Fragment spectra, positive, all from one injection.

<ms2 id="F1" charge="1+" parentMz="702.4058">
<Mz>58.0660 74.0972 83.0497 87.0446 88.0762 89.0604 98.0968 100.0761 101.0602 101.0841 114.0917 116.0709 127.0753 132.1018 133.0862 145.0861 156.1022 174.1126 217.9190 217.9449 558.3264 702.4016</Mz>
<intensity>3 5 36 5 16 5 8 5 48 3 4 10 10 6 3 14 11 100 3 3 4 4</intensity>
<ann>"" "C4H12N+" "C5H7O+" "C4H7O2+" "C4H10NO+" "C4H9O2+" "C6H12N+" "C5H10NO+" "C5H9O2+" "" "" "C5H10NO2+" "C7H11O2+" "C6H14NO2+" "" "C7H13O3+ from *C1CC(C)(O)C(O)C(C)O1" "C8H14NO2+" "C8H16NO3+" "" "" "" "C35H60NO13+ (precursor)"</ann>
</ms2>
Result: Likely Turimycin, COC1C(O)CC(=O)OC(C)CC=CC=CC(O)C(C)CC(CC=O)C1OC1OC(C)C(OC2CC(C)(O)C(O)C(C)O2)C(N(C)C)C1O (C35H59NO13, [M+H]+). Observed at 232 s.
Chance of each structure for C35H59NO13 [M+H]+: Turimycin, COC1C(O)CC(=O)OC(C)CC=CC=CC(O)C(C)CC(CC=O)C1OC1OC(C)C(OC2CC(C)(O)C(O)C(C)O2)C(N(C)C)C1O: 0.77 | something else: 0.23

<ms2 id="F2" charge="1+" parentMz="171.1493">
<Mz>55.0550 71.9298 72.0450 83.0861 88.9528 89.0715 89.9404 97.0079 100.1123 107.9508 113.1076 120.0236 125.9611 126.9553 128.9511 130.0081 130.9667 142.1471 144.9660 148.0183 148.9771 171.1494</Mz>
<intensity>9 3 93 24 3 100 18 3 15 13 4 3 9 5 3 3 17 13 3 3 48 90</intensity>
<ann>"C4H7+ (loss of C5H12N2O)" "" "C3H6NO+ (loss of C6H13N)" "C6H11+ (loss of C3H8N2O)" "" "C3H9N2O+ (loss of C6H10)" "" "" "C6H14N+ (loss of C3H5NO)" "" "C6H13N2+ (loss of C3H6O)" "" "" "" "" "" "" "" "" "" "" "C9H19N2O+ (precursor)"</ann>
</ms2>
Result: Likely formula C9H18N2O ([M+H]+, ion C9H19N2O+). Observed at 246 s.
Chance of each structure for C9H18N2O [M+H]+: 3-Cyclohexyl-1,1-dimethylurea, CN(C)C(=O)NC1CCCCC1: 0.49 | something else: 0.51

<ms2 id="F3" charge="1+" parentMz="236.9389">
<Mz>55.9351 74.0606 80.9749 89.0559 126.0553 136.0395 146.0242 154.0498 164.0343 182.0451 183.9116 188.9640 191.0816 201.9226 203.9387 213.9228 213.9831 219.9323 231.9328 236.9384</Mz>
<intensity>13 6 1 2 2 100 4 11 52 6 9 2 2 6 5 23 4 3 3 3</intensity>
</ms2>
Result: Likely inorganic or metal-containing ion. This scan alone may not settle the call. Observed at 246 s.

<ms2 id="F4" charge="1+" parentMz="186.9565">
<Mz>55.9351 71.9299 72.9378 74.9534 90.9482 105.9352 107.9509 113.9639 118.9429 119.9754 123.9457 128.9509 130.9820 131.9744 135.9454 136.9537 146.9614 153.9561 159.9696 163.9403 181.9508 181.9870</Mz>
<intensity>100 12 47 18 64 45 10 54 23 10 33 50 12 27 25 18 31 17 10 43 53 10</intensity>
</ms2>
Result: Likely inorganic or metal-containing ion. Observed at 205 s.

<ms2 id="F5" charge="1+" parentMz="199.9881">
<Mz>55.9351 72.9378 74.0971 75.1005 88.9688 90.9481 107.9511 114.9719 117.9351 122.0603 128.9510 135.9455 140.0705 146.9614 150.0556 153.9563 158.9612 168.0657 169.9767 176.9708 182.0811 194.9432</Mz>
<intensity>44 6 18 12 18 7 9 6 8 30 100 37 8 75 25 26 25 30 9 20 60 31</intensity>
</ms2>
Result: Likely iron adduct ion: FeC5H8N2O3+. Observed at 227 s.

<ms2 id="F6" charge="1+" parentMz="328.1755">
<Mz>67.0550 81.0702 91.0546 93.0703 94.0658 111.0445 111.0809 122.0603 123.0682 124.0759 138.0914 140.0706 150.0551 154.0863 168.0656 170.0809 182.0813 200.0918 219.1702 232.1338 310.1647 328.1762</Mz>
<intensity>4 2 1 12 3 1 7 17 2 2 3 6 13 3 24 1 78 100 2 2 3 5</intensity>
<ann>"C5H7+" "" "" "C7H9+" "" "" "C7H11O+" "C7H8NO+" "" "" "" "C7H10NO2+ (loss of C9H16O4)" "C8H8NO2+ (loss of C8H18O4)" "" "C8H10NO3+ (loss of C8H16O3)" "" "C9H12NO3+ (loss of C7H14O3)" "C9H14NO4+ (loss of C7H12O2)" "" "" "" "C16H26NO6+ (precursor)"</ann>
</ms2>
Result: [M+H]+ of C16H25NO6; best candidate, uncertain: COC(=O)C1(C(O)C2C=CCCC2)NC(=O)C(CCO)C1(C)O. Observed at 227 s.
Chance of each structure for C16H25NO6 [M+H]+: COC(=O)C1(C(O)C2C=CCCC2)NC(=O)C(CCO)C1(C)O: 0.53 | something else: 0.47

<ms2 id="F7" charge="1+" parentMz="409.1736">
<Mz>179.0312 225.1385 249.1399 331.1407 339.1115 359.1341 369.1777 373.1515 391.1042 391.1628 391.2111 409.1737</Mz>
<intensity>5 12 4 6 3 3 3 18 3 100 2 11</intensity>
<ann>"C7H8NaO4+" "C15H17N2+ (loss of C6H9NaO5)" "" "" "" "" "" "" "" "C21H24N2NaO4+ (loss of H2O)" "" "C21H26N2NaO5+ (precursor)"</ann>
</ms2>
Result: Tentative composition C21H26N2NaO5+. Observed at 238 s.

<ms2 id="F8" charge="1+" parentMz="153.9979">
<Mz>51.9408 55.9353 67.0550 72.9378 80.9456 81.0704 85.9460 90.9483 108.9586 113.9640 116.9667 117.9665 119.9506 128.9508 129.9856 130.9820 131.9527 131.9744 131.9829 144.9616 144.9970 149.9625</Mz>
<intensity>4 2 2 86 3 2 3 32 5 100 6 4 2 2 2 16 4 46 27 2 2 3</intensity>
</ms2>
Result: Likely inorganic or metal-containing ion. Observed at 235 s.

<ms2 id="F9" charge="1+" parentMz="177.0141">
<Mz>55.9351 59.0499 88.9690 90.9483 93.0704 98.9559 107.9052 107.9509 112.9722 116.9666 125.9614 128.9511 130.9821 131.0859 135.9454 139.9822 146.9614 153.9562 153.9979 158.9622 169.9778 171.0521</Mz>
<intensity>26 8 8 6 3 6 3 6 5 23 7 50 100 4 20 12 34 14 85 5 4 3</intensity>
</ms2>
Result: Likely inorganic or metal-containing ion. Observed at 212 s.

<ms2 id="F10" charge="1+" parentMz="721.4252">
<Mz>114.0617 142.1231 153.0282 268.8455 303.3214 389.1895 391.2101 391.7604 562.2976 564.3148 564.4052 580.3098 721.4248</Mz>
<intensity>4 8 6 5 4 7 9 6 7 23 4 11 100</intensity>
<ann>"" "C8H16NO+" "C4H6N2NaO3+" "" "" "" "C20H32NaO6+" "" "" "C28H47NNaO9+ (loss of C8H15NO2)" "C34H55NNaO4+ (loss of C2H7NO7)" "C28H47NNaO10+ (loss of C8H15NO)" "C36H62N2NaO11+ (precursor)"</ann>
</ms2>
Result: [M+Na]+ of C36H62N2O11; probably COC1C(O)CC(=O)OC(C)CC=CC=CC(OC2CCC(N(C)C)C(C)O2)C(C)CC(CC=O)C1OC1OC(C)C(O)C(N(C)C)C1O or a near isomer. Observed at 209 s.
Chance of each structure for C36H62N2O11 [M+Na]+: COC1C(O)CC(=O)OC(C)CC=CC=CC(OC2CCC(N(C)C)C(C)O2)C(C)CC(CC=O)C1OC1OC(C)C(O)C(N(C)C)C1O: 0.50 | COC1C(O)CC(=O)OC(C)CC=CC=CC(OC2CC(N(C)C)CC(C)O2)C(C)CC(CC=O)C1OC1OC(C)C(O)C(N(C)C)C1O (in silico): 0.05 | something else: 0.45

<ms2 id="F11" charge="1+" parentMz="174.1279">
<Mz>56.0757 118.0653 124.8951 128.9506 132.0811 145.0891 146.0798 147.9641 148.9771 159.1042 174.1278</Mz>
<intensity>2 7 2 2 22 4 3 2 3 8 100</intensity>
<ann>"" "C8H8N+ (loss of C4H8)" "" "" "C9H10N+ (loss of C3H6)" "C10H11N+•" "" "" "" "C11H13N+•" "C12H16N+ (precursor)"</ann>
</ms2>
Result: Likely 2,2,4-Trimethyl-1,2-dihydroquinoline, CC1=CC(C)(C)Nc2ccccc21 (C12H15N, [M+H]+). Observed at 217 s.
Chance of each structure for C12H15N [M+H]+: 2,2,4-Trimethyl-1,2-dihydroquinoline, CC1=CC(C)(C)Nc2ccccc21: 0.88 | something else: 0.12

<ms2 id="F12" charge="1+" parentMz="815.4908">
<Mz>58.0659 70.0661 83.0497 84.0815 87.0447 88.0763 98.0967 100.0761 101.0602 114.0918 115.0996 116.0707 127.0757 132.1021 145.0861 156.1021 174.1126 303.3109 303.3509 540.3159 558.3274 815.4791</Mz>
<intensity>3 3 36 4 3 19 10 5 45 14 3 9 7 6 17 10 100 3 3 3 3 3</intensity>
<ann>"" "" "C5H7O+" "C5H10N+" "" "C4H10NO+" "C6H12N+" "C5H10NO+" "C5H9O2+" "C6H12NO+" "" "C5H10NO2+" "C7H11O2+" "C6H14NO2+" "C7H13O3+" "C8H14NO2+" "C8H16NO3+" "" "" "" "" ""</ann>
</ms2>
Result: [M+H]+ of C41H70N2O14; best candidate, uncertain: COC1C(O)CC(=O)OC(C)CC=CC=CC(OC2CCC(N)C(C)O2)C(C)CC(CC=O)C1OC1OC(C)C(OC2CC(C)(O)C(O)C(C)O2)C(N(C)C)C1O. Observed at 226 s.
Chance of each structure for C41H70N2O14 [M+H]+: COC1C(O)CC(=O)OC(C)CC=CC=CC(OC2CCC(N)C(C)O2)C(C)CC(CC=O)C1OC1OC(C)C(OC2CC(C)(O)C(O)C(C)O2)C(N(C)C)C1O: 0.60 | something else: 0.40

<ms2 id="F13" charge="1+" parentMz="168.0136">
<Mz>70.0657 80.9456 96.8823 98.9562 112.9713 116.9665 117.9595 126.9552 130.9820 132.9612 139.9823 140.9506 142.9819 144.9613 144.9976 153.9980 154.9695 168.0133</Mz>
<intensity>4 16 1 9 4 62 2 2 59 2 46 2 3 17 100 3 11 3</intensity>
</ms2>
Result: Likely inorganic or metal-containing ion. Observed at 211 s.

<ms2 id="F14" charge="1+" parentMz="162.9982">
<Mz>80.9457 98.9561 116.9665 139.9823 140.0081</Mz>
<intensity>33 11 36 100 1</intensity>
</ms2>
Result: Likely inorganic or metal-containing ion. Observed at 232 s.

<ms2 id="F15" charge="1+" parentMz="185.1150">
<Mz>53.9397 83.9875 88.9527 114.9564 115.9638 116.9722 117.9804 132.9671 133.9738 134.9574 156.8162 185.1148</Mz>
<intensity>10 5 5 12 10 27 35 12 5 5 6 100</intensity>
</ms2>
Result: Likely inorganic or metal-containing ion. Observed at 240 s.

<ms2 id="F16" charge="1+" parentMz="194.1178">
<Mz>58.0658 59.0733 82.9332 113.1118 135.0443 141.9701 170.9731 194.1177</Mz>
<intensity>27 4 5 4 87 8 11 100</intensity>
<ann>"C3H8N+ (loss of C8H8O2)" "" "" "" "C8H7O2+ (loss of C3H9N)" "" "" "C11H16NO2+ (precursor)"</ann>
</ms2>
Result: [M]+ of C11H16NO2; best candidate, uncertain: (4-carboxyphenyl)methyl-trimethylazanium, C[N+](C)(C)Cc1ccc(C(=O)O)cc1. Observed at 204 s.
Chance of each structure for C11H16NO2 [M]+: (4-carboxyphenyl)methyl-trimethylazanium, C[N+](C)(C)Cc1ccc(C(=O)O)cc1: 0.56 | (3-carboxyphenyl)methyl-trimethylazanium, C[N+](C)(C)Cc1cccc(C(=O)O)c1: 0.06 | something else: 0.38

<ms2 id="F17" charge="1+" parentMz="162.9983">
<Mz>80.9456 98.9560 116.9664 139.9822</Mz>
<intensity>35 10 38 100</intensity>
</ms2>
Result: Likely inorganic or metal-containing ion. Observed at 210 s.

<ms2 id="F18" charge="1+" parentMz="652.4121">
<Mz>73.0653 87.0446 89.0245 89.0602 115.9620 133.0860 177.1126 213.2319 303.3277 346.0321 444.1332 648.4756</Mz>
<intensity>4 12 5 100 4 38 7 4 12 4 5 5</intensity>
<ann>"" "C4H7O2+" "C3H5O3+" "C4H9O2+ from *CCOCCO" "" "C6H13O3+ from *CCOCCOCCO" "C8H17O4+ from *CCOCCOCCOCCO" "" "" "" "" ""</ann>
</ms2>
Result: Likely HO-PEG14-OH, OCCOCCOCCOCCOCCOCCOCCOCCOCCOCCOCCOCCOCCOCCO (C28H58O15, [M+NH4]+). Observed at 244 s.
Chance of each structure for C28H58O15 [M+NH4]+: HO-PEG14-OH, OCCOCCOCCOCCOCCOCCOCCOCCOCCOCCOCCOCCOCCOCCO: 0.84 | something else: 0.16

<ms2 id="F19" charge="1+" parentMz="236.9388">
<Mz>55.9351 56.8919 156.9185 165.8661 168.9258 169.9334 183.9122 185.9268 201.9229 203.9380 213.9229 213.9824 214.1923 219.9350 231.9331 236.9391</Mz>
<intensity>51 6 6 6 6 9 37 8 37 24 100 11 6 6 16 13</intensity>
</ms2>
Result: Likely inorganic or metal-containing ion. Observed at 204 s.

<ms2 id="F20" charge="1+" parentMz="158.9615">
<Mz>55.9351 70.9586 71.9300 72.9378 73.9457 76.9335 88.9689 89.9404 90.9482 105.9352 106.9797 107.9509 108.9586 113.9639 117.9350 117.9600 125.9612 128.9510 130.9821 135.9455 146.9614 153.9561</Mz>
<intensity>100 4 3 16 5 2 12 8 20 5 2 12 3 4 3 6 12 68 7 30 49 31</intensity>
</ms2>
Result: Likely inorganic or metal-containing ion. Observed at 219 s.

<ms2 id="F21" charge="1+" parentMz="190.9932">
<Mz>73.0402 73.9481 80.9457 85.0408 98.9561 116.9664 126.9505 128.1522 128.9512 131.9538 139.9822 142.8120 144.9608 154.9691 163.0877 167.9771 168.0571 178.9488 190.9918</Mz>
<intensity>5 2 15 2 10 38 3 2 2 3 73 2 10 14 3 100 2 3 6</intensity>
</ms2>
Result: Likely inorganic or metal-containing ion. Observed at 228 s.

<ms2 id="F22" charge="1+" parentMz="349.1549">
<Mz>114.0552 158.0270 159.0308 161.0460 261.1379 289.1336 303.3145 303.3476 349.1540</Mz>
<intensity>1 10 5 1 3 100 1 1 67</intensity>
<ann>"" "" "" "" "" "C19H17N2O+ (loss of C2H4O2)" "" "" "C21H21N2O3+ (precursor)"</ann>
</ms2>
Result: Likely formula C21H20N2O3 ([M+H]+, ion C21H21N2O3+). Observed at 243 s.
Chance of each structure for C21H20N2O3 [M+H]+: CCCc1cc2n(c(=O)c1COC(C)=O)Cc1cc3ccccc3nc1-2: 0.06 | COC(=O)C12CCC=C3CCC(=O)N(C=Cc4c1[nH]c1ccccc41)C32: 0.05 | CCC(OC(C)=O)c1cc2n(c(=O)c1C)Cc1cc3ccccc3nc1-2 (in silico): 0.03 | something else: 0.86

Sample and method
Acquired on: Q Exactive HF
Preparation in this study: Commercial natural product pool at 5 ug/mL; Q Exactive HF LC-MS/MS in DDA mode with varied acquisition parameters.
Dose: 5 ug/mL
Material: commercial natural products pool
Method: DDA, monoisotopic selection off
Data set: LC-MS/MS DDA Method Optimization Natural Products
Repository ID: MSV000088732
